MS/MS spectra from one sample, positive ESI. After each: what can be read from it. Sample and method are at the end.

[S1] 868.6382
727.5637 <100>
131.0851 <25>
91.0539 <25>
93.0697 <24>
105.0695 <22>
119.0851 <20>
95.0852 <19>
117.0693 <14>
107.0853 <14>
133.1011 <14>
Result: By mass alone: 133.1011 C10H13+, 131.0851 C10H11+, 119.0851 C9H11+, 117.0693 C9H9+, 107.0853 C8H11+, 105.0695 C8H9+, 95.0852 C7H11+, 93.0697 C7H9+, 91.0539 C7H7+. No formula scored well. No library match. Retention 3306 s.

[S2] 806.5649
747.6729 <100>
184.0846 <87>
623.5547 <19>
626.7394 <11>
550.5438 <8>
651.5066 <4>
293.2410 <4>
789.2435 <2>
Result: Best ion formula, uncertain: C46H81NO8P+. Retention 3170 s.

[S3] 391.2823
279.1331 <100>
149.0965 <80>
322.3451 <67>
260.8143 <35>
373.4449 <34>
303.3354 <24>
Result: Best ion formula, uncertain: C24H39O4+. Retention 3153 s.

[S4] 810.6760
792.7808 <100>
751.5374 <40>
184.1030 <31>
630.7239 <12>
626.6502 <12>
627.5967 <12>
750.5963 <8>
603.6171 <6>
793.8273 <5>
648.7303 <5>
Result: Best ion formula, uncertain: C48H92NO8+. A better scan would help confirm this. Much of the strong signal is not assigned to this ion. Retention 3299 s.

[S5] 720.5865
184.0606 <100> (C8H10NO4+)
280.4613 <19>
Result: Best ion formula, uncertain: C40H83NO7P+. A better scan would help confirm this. (p = 0.89). Retention 3386 s.

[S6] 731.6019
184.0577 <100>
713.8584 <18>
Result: Best ion formula, uncertain: C41H84N2O6P+. A better scan would help confirm this. Much of the strong signal is not assigned to this ion. Retention 3348 s.

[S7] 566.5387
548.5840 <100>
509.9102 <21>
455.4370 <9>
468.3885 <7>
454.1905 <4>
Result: Reads as inorganic or metal-containing ion. (p = 0.65). Retention 3373 s.

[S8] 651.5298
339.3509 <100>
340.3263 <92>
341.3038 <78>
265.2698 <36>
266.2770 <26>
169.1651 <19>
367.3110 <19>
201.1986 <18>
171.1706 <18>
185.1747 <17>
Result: Composition C43H71O4+; not identified further. A better scan would help confirm this. Much of the strong signal is not assigned to this ion. Retention 3158 s.

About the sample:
Source: Mus musculus
MS platform: LTQ Orbitrap Velos
Strain: C57BL/6J
Extract: MPLEx chloroform/methanol, lipid phase
Method: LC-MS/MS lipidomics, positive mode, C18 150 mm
Time: 2 days
Material: brain cortex
Treatment: mock (PBS)
Study: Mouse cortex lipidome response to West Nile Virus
